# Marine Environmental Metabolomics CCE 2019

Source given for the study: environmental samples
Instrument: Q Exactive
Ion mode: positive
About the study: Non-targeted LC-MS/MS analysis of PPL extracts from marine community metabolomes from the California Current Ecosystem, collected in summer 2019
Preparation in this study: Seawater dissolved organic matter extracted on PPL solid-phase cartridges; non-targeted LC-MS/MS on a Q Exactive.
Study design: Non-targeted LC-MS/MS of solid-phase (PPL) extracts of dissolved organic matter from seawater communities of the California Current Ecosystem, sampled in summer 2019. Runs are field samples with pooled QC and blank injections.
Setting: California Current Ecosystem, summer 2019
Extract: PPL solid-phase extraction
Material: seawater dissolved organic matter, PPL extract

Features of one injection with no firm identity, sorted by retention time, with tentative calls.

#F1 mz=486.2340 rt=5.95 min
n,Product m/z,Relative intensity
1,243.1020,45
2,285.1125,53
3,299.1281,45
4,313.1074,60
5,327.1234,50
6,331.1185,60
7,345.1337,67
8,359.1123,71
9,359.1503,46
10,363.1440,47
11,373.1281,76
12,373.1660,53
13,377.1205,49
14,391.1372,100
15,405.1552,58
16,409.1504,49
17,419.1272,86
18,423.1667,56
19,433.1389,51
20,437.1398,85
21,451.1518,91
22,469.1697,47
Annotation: Probably not a sample metabolite as such: calcium adduct ion, CaC18H39N4O7Na+.

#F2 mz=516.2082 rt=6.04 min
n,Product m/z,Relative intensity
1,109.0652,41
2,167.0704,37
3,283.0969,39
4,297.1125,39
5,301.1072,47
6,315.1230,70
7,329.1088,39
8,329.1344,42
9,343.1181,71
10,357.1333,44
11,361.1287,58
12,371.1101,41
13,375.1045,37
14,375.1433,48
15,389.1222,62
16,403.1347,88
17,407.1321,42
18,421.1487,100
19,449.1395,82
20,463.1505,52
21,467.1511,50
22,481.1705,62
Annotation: Ion formula probably C23H34NO12+.

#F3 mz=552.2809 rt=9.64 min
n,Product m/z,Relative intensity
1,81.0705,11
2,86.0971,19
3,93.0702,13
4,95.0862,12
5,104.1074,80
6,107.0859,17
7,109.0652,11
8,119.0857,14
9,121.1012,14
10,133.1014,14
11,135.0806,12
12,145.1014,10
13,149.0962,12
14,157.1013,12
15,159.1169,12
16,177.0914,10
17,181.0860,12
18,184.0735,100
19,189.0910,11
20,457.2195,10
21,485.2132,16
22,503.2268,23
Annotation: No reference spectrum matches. Ranked ion formulas (unconfirmed): C28H42NO10+ (score 0.64, explains 86%). If C28H42NO10+: main product ions: 189.0910 C12H13O2+, 181.0860 C10H13O3+, 177.0914 C11H13O2+, 159.1169 C12H15+, 157.1013 C12H13+, 149.0962 C10H13O+, 145.1014 C11H13+, 135.0806 C9H11O+, 133.1014 C10H13+, 121.1012 C9H13+, 119.0857 C9H11+, 109.0652 C7H9O+, 107.0859 C8H11+, 95.0862 C7H11+, 93.0702 C7H9+, 81.0705 C6H9+.

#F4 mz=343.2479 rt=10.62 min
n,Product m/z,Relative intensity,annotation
1,81.0706,66,C6H9+
2,83.0862,36,C6H11+
3,93.0704,32,C7H9+
4,95.0861,100,C7H11+
5,107.0860,42,C8H11+
6,109.1016,64,C8H13+
7,111.0446,58,C6H7O2+
8,115.0393,50,C5H7O3+
9,119.0858,34,C9H11+
10,121.1014,54,C9H13+
11,133.1011,52,C10H13+
12,135.1170,35,C10H15+
13,163.0758,31,C10H11O2+
14,223.1481,38,
15,251.2014,36,C16H27O2+ loss of C3H8O3
16,261.1855,62,C17H25O2+ loss of C2H10O3
17,279.1960,63,C17H27O3+ loss of C2H8O2
18,283.1693,58,
19,283.2176,56,
20,297.2067,59,C17H29O4+ loss of C2H6O
21,308.2663,39,
22,311.1643,38,
Annotation: Likely formula C19H34O5 ([M+H]+, ion C19H35O5+).

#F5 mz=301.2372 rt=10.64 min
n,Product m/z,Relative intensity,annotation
1,81.0706,26,C6H9+
2,83.0862,17,C6H11+
3,93.0703,20,C7H9+
4,95.0859,31,C7H11+
5,107.0860,33,C8H11+
6,109.1016,100,C8H13+
7,119.0858,15,C9H11+
8,121.1015,28,C9H13+
9,123.1171,15,C9H15+
10,133.1016,30,C10H13+
11,135.1169,41,C10H15+
12,145.1016,15,C11H13+
13,147.1167,17,C11H15+
14,171.1169,17,
15,199.1486,20,C15H19+
16,205.1958,22,C15H25+ loss of C2H8O4
17,223.1485,15,
18,227.1431,16,
19,241.1583,30,
20,255.2111,21,
21,269.1533,33,
22,283.2055,14,
Annotation: Ion formula probably C17H33O4+.
